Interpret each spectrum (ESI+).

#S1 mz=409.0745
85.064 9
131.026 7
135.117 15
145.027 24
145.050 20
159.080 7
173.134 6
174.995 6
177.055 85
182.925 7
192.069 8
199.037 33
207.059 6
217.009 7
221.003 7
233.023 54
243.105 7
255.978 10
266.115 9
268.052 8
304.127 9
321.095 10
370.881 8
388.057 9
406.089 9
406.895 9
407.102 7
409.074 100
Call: Likely O-Feruloylgalactaric acid, COc1cc(C=CC(=O)OC(C(=O)O)C(O)C(O)C(O)C(=O)O)ccc1O or a close isomer (C16H18O11, [M+Na]+). A better scan would help confirm this. Observed at 1.8 min.
Assigned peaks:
- m/z 409.074 precursor
- m/z 217.009 C9H6NaO5+
- m/z 177.055 C10H9O3+
- m/z 159.080 C11H11O+
- m/z 145.050 C6H9O4+
- m/z 135.117 C10H15+
- m/z 85.064 C5H9O+
Chance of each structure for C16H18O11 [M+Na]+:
- O-Feruloylgalactaric acid, COc1cc(C=CC(=O)OC(C(=O)O)C(O)C(O)C(O)C(=O)O)ccc1O 0.47
- not listed 0.53

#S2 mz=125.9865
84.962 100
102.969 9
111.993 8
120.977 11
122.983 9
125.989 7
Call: Likely inorganic or metal-containing ion. Observed at 1.8 min.

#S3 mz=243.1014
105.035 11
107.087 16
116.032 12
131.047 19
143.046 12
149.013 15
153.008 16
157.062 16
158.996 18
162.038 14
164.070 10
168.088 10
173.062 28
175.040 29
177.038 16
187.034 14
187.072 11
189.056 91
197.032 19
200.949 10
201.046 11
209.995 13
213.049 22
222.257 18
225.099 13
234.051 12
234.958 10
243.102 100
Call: Best ion formula, uncertain: C15H15O3+. Some main peaks are unassigned, so the spectrum may be mixed. Observed at 1.8 min.

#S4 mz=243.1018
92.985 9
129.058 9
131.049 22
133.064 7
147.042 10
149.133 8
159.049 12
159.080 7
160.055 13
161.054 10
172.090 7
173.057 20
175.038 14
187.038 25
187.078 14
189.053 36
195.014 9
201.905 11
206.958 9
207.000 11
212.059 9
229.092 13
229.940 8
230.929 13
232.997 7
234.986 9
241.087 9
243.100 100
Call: Composition C15H15O3+; not identified further. Observed at 1.8 min.

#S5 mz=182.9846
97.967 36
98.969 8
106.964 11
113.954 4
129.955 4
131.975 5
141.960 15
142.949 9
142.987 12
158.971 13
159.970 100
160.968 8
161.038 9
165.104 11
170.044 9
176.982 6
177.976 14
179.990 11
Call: Likely inorganic or metal-containing ion. Observed at 1.8 min.

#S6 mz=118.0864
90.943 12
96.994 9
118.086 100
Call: Best ion formula, uncertain: C5H12NO2+. A better scan would help confirm this. Observed at 1.8 min.

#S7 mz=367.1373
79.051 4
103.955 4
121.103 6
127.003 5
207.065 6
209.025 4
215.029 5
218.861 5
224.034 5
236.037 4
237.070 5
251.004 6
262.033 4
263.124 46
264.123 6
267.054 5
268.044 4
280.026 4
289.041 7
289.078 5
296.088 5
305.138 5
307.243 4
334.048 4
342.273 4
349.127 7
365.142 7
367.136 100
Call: C16H24NaO8+; most likely C16H24O8 as [M+Na]+. No structure assigned. A better scan would help confirm this. Observed at 1.9 min.
Assigned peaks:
- m/z 367.136 precursor
- m/z 349.127 C16H22NaO7+
- m/z 305.138 C15H22NaO5+
- m/z 263.124 C13H20NaO4+
- m/z 209.025 C4H10NaO8+
- m/z 207.065 C11H11O4+
- m/z 127.003 C5H3O4+

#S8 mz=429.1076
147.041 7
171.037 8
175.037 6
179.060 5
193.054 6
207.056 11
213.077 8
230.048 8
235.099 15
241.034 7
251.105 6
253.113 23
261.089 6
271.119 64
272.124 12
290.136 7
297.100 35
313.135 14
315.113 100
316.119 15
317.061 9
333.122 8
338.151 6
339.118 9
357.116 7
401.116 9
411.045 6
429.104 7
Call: Formula candidates: C16H21N4O8S+, score 0.11. Observed at 1.9 min.

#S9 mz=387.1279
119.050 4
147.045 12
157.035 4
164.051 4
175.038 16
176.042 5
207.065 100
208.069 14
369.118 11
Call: Likely Sinapoylhexoside, COc1cc(C=CC(=O)OC2OC(CO)C(O)C(O)C2O)cc(OC)c1O or a close isomer (C17H22O10, [M+H]+). Observed at 2.0 min.
Assigned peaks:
- m/z 369.118 C17H21O9+
- m/z 207.065 C11H11O4+
- m/z 175.038 C10H7O3+
- m/z 147.045 C9H7O2+
- m/z 119.050 C8H7O+
Chance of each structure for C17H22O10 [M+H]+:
- COc1cc(C=CC(=O)OCC2OC(O)C(O)C(O)C2O)cc(OC)c1O 0.11
- Sinapoylhexoside, COc1cc(C=CC(=O)OC2OC(CO)C(O)C(O)C2O)cc(OC)c1O 0.10
- not listed 0.79

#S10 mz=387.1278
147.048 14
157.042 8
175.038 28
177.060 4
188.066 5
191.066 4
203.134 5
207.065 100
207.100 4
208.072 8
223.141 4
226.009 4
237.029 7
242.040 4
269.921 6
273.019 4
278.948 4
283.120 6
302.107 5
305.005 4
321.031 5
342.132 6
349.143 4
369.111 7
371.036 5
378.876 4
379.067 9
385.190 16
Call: Best ion formula, uncertain: C17H23O10+. Class: Cinnamic acids and derivatives. Observed at 2.0 min.
Assigned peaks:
- m/z 283.120 C14H19O6+
- m/z 207.100 C12H15O3+
- m/z 207.065 C11H11O4+
- m/z 175.038 C10H7O3+

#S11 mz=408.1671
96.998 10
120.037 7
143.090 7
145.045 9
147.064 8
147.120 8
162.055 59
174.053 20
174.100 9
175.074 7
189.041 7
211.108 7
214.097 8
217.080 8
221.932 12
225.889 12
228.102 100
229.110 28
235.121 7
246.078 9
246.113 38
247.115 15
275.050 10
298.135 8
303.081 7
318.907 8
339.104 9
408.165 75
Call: Best ion formula, uncertain: C20H26NO8+. Observed at 2.0 min.
Assigned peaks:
- m/z 408.165 precursor
- m/z 246.113 C14H16NO3+
- m/z 228.102 C14H14NO2+
- m/z 175.074 C11H11O2+
- m/z 174.053 C10H8NO2+
- m/z 162.055 C9H8NO2+
- m/z 147.064 C6H11O4+

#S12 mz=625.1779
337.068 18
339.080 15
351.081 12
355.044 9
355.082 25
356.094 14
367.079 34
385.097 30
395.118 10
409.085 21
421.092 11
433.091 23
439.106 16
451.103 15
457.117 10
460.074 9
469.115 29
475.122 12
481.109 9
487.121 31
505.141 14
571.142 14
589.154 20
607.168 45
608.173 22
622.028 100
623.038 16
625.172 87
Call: Composition C28H33O16+; not identified further. Observed at 2.1 min.
Assigned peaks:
- m/z 625.172 precursor
- m/z 607.168 C28H31O15+
- m/z 589.154 C28H29O14+
- m/z 571.142 C28H27O13+
- m/z 487.121 C24H23O11+
- m/z 481.109 C25H21O10+
- m/z 475.122 C23H23O11+
- m/z 469.115 C17H25O15+
- m/z 457.117 C16H25O15+
- m/z 439.106 C16H23O14+
- m/z 409.085 C11H21O16+
- m/z 395.118 C15H23O12+
- m/z 385.097 C13H21O13+
- m/z 367.079 C20H15O7+
- m/z 355.082 C19H15O7+
- m/z 355.044 C18H11O8+
- m/z 337.068 C19H13O6+

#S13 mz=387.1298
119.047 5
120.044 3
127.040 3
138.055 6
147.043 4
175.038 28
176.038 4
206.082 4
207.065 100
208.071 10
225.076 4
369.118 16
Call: Likely Sinapoylhexoside, COc1cc(C=CC(=O)OC2OC(CO)C(O)C(O)C2O)cc(OC)c1O or a close isomer (C17H22O10, [M+H]+). Class: Cinnamic acids and derivatives. Observed at 2.1 min.
Assigned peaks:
- m/z 369.118 C17H21O9+
- m/z 225.076 C11H13O5+
- m/z 207.065 C11H11O4+
- m/z 175.038 C10H7O3+
Chance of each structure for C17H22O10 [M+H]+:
- COc1cc(C=CC(=O)OCC2OC(O)C(O)C(O)C2O)cc(OC)c1O 0.11
- Sinapoylhexoside, COc1cc(C=CC(=O)OC2OC(CO)C(O)C(O)C2O)cc(OC)c1O 0.10
- not listed 0.79

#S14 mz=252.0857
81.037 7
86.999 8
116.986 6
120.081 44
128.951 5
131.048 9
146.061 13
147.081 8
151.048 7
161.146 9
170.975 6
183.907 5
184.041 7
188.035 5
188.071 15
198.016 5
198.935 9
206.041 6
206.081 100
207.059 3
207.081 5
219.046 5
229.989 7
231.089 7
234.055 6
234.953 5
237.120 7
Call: C12H14NO5+; most likely C12H13NO5 as [M+H]+. No structure assigned. Observed at 2.1 min.
Assigned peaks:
- m/z 206.081 C11H12NO3+
- m/z 188.071 C11H10NO2+
- m/z 188.035 C10H6NO3+
- m/z 147.081 C10H11O+
- m/z 146.061 C9H8NO+
- m/z 131.048 C9H7O+
- m/z 120.081 C8H10N+
Chance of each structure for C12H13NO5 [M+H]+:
- n-carboxyacetyl-d-phenylalanine, O=C(O)CC(=O)NC(Cc1ccccc1)C(=O)O 0.07
- 2-[(2-methoxy-2-oxoacetyl)amino]-3-phenylpropanoic acid, COC(=O)C(=O)NC(Cc1ccccc1)C(=O)O (in silico) 0.03
- O=C(CO)C(=O)NC(Cc1ccccc1)C(=O)O (in silico) 0.03
- not listed 0.87

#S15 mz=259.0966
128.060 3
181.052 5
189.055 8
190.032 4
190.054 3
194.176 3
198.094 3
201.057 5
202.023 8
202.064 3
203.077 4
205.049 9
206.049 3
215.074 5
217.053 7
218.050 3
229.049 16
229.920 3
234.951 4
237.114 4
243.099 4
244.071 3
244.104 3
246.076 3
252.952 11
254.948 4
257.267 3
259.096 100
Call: Composition C15H15O4+; not identified further. Observed at 2.2 min.

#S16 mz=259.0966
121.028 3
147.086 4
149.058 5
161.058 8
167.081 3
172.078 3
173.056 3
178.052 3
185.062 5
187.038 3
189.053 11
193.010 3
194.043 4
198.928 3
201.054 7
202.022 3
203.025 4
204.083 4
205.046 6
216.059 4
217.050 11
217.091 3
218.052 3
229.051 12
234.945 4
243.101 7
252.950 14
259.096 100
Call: Best ion formula, uncertain: C15H15O4+. Observed at 2.3 min.

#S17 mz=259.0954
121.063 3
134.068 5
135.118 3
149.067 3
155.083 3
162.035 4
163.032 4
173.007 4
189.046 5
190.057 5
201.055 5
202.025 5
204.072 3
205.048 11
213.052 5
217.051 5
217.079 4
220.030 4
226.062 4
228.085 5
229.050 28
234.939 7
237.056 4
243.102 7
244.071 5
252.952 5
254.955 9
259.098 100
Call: Best ion formula, uncertain: C15H15O4+. Observed at 2.3 min.

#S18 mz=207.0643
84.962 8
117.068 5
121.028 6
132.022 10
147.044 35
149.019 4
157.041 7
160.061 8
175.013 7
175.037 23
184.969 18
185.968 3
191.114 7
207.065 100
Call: Best ion formula, uncertain: C11H11O4+. Observed at 2.4 min.
Assigned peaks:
- m/z 207.065 precursor
- m/z 175.037 C10H7O3+
- m/z 147.044 C9H7O2+
- m/z 121.028 C7H5O2+
- m/z 117.068 C9H9+

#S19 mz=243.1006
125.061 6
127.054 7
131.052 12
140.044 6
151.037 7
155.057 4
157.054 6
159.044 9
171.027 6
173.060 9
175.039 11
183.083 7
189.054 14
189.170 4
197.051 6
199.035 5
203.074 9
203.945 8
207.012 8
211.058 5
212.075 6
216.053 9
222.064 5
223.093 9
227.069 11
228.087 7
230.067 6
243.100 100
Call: Composition C15H15O3+; not identified further. A better scan would help confirm this. Observed at 2.4 min.

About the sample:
Sample origin: Citrus sinensis
Mass spectrometer: maXis 4G
Preparation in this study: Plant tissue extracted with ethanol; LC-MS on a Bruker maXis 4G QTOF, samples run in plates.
Strain: Parson Brown
Material: Budwood
Health: Survivor
Hlb disease rating: 1.5
Genotype: rootstock: Sour Orange
Data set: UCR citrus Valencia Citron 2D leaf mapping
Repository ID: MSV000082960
